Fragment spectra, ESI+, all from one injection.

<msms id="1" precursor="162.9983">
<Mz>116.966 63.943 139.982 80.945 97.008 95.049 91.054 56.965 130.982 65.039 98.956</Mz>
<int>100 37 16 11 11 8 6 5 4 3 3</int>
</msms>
Likely inorganic or metal-containing ion. Estimated probability 0.80. Energy setting: 80.

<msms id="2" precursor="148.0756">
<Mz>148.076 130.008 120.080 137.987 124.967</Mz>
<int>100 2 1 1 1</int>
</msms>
Ion formula C9H10NO+; adduct and structure open. Possibly formed in the source. Energy setting: 10.

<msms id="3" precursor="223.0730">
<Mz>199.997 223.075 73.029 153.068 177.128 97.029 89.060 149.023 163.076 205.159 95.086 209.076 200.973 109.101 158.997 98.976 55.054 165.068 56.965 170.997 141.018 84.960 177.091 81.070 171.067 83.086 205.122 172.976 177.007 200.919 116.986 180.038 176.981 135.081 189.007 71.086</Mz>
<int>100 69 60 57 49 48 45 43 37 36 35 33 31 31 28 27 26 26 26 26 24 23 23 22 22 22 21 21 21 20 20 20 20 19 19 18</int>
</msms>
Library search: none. Formula: undetermined. Small ions: 141.018 C6H5O4+, 135.081 C9H11O+, 109.101 C8H13+, 97.029 C5H5O2+, 95.086 C7H11+, 89.060 C4H9O2+, 83.086 C6H11+, 81.070 C6H9+, 73.029 C3H5O2+, 71.086 C5H11+, 55.054 C4H7+. Commonly read as 89.060 (polyethylene glycol unit), though other structures fit. Energy setting: 20.

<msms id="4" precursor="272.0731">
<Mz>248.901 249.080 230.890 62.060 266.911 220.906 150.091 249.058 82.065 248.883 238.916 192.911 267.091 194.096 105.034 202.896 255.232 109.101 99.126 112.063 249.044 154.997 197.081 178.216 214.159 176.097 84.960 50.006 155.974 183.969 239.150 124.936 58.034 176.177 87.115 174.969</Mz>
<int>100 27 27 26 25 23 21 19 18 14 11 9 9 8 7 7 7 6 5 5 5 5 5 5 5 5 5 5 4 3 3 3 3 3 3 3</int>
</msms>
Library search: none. Formula: undetermined. Small ions: 82.065 C5H8N+, 62.060 C2H8NO+. Energy setting: 20.

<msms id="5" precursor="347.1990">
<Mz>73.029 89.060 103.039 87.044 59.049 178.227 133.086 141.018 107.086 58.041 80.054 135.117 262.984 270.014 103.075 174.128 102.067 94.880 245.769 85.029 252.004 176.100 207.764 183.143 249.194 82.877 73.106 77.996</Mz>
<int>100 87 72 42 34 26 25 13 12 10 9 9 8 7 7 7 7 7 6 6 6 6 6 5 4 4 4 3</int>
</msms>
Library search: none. Formula: undetermined. Small ions: 174.128 C12H16N+, 141.018 C6H5O4+, 135.117 C10H15+, 133.086 C6H13O3+, 107.086 C8H11+, 103.075 C5H11O2+, 103.039 C4H7O3+, 89.060 C4H9O2+, 87.044 C4H7O2+, 85.029 C4H5O2+, 73.029 C3H5O2+, 59.049 C3H7O+. Commonly read as 133.086 (polyethylene glycol unit), 89.060 (polyethylene glycol unit), though other structures fit. Energy setting: 40.

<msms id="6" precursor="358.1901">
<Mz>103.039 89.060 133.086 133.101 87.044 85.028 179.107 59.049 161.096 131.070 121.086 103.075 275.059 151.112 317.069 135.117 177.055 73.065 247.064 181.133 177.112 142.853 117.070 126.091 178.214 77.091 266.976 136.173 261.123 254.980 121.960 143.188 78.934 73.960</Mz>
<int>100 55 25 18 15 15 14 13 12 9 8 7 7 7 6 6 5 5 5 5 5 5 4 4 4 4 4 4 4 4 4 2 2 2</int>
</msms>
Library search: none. Formula: undetermined. Small ions: 161.096 C11H13O+, 151.112 C10H15O+, 135.117 C10H15+, 133.101 C10H13+, 133.086 C6H13O3+, 131.070 C6H11O3+, 121.086 C5H13O3+, 103.075 C5H11O2+, 103.039 C4H7O3+, 89.060 C4H9O2+, 87.044 C4H7O2+, 85.028 C4H5O2+, 73.065 C4H9O+, 59.049 C3H7O+. Commonly read as 133.086 (polyethylene glycol unit), 89.060 (polyethylene glycol unit), though other structures fit. Energy setting: 40.

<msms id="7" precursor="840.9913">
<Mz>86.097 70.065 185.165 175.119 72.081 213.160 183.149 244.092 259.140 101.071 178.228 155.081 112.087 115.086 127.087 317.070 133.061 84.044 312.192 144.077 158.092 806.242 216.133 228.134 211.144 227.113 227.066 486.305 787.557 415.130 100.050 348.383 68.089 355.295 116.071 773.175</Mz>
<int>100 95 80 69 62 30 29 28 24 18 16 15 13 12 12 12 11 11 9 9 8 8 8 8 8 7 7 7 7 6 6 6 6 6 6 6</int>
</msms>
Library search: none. Formula: undetermined. Small ions: 158.092 C6H12N3O2+, 155.081 C7H11N2O2+, 144.077 C5H10N3O2+, 127.087 C6H11N2O+, 116.071 C5H10NO2+, 115.086 C5H11N2O+, 112.087 C5H10N3+, 101.071 C4H9N2O+, 100.050 C3H6N3O+, 86.097 C5H12N+, 84.044 C4H6NO+, 72.081 C4H10N+, 70.065 C4H8N+. Commonly read as 86.097 (leucine or isoleucine immonium), 70.065 (proline immonium), though other structures fit. Energy setting: 40.

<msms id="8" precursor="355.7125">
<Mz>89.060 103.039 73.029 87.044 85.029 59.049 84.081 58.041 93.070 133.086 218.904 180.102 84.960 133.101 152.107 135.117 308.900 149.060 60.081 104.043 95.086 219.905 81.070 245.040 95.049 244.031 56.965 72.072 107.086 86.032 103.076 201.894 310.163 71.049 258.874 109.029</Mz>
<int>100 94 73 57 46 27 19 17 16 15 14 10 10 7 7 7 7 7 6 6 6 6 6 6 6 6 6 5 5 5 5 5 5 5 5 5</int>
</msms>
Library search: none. Formula: undetermined. Small ions: 152.107 C9H14NO+, 135.117 C10H15+, 133.101 C10H13+, 133.086 C6H13O3+, 107.086 C8H11+, 103.076 C5H11O2+, 103.039 C4H7O3+, 95.086 C7H11+, 95.049 C6H7O+, 93.070 C7H9+, 89.060 C4H9O2+, 87.044 C4H7O2+, 85.029 C4H5O2+, 84.081 C5H10N+, 81.070 C6H9+, 73.029 C3H5O2+, 60.081 C3H10N+, 59.049 C3H7O+. Commonly read as 89.060 (polyethylene glycol unit), 85.029 (the acylcarnitine marker), 84.081 (lysine or pipecolate immonium), though other structures fit. Energy setting: 50.

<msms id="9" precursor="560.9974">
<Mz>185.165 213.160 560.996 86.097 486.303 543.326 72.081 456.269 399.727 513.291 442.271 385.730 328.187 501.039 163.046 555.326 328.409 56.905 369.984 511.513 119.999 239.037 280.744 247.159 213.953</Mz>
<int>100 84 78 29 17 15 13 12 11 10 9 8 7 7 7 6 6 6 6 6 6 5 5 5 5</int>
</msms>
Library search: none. Formula: undetermined. Small ions: 86.097 C5H12N+, 72.081 C4H10N+. Commonly read as 86.097 (leucine or isoleucine immonium), though other structures fit. Energy setting: 15.

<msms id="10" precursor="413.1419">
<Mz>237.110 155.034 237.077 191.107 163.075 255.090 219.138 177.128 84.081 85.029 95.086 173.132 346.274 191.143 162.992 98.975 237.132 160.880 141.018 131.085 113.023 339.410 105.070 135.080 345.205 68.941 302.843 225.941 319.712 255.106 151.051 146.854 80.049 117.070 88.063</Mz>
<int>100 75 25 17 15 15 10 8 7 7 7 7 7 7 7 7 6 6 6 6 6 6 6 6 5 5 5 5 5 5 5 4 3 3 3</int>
<ion>"C11H18NaO4+ (loss of C6H8O6)" "C7H7O4+" "" "C12H15O2+" "C10H11O2+" "" "C14H19O2+ (loss of C3H7NaO8)" "C12H17O+" "" "C4H5O2+" "C7H11+" "" "" "C13H19O+" "" "" "" "" "C6H5O4+" "C10H11+" "C5H5O3+" "" "C8H9+" "C9H11O+" "" "" "" "" "" "" "" "" "" "" ""</ion>
</msms>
Tentative composition C17H26NaO10+. Estimated probability 0.56. Energy setting: 40.

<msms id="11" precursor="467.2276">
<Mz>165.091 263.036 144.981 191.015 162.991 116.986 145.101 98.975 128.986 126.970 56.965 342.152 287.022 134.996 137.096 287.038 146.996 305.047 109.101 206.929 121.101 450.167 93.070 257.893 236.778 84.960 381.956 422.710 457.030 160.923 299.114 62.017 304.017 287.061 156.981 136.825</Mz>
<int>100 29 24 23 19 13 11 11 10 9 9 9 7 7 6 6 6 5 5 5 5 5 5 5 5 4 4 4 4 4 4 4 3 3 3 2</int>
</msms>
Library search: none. Formula: undetermined. Small ions: 121.101 C9H13+, 109.101 C8H13+. Energy setting: 50.

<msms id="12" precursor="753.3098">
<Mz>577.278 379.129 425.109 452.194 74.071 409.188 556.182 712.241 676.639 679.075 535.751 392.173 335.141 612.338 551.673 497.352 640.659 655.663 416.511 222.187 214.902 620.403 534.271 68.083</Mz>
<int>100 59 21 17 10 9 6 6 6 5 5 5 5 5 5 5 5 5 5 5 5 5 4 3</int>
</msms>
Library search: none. Formula: undetermined. Mass differences fit C6H8O6 to 577.278. Small ions: 74.071 C2H8N3+. Energy setting: 30.

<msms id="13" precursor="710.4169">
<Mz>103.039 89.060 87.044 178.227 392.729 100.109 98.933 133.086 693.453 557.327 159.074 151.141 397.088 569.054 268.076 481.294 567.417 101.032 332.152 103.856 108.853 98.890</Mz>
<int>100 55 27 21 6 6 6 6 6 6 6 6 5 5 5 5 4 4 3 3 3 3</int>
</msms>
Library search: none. Formula: undetermined. Small ions: 133.086 C6H13O3+, 103.039 C4H7O3+, 89.060 C4H9O2+, 87.044 C4H7O2+. Commonly read as 89.060 (polyethylene glycol unit), though other structures fit. Energy setting: 50.

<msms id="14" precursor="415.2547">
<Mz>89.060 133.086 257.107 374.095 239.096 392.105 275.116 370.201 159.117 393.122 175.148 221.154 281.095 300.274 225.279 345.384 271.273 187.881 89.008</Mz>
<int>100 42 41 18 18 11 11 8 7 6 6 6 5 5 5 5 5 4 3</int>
<ion>"C4H9O2+ (piece *CCOCCO)" "C6H13O3+ (piece *CCOCCOCCO)" "" "" "" "" "" "" "C12H15+" "" "C13H19+" "C14H21O2+ (loss of C4H18O8)" "" "" "" "" "" "" ""</ion>
</msms>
[M+H]+ of C18H38O10, probably Nonaethylene glycol, OCCOCCOCCOCCOCCOCCOCCOCCOCCO. Estimated probability 0.83. Energy setting: 30.
Chance of each structure for C18H38O10 [M+H]+: Nonaethylene glycol, OCCOCCOCCOCCOCCOCCOCCOCCOCCO 83%; none of these 17%

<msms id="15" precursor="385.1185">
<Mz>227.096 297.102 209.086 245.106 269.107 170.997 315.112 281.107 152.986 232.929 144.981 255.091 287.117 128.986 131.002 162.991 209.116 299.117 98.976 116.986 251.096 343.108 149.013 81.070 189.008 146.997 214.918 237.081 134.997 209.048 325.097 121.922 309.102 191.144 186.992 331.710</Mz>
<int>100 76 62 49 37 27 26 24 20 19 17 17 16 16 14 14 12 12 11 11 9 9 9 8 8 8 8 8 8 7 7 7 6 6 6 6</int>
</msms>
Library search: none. Formula: undetermined. Mass differences fit C3H2O3 to 299.117, C6H8O6 to 209.086. Small ions: 81.070 C6H9+. Energy setting: 30.

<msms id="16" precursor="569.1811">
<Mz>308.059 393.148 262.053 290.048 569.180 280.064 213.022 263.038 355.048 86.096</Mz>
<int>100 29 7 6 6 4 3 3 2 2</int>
<ion>"C14H14NO5S+" "C19H25N2O5S+ (loss of C6H8O6)" "C13H12NO3S+" "C14H12NO4S+" "precursor" "C13H14NO4S+" "" "" "" ""</ion>
</msms>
Tentative composition C25H33N2O11S+. Estimated probability 0.62. Energy setting: 20.

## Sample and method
Source given for the study: Homo sapiens
Title: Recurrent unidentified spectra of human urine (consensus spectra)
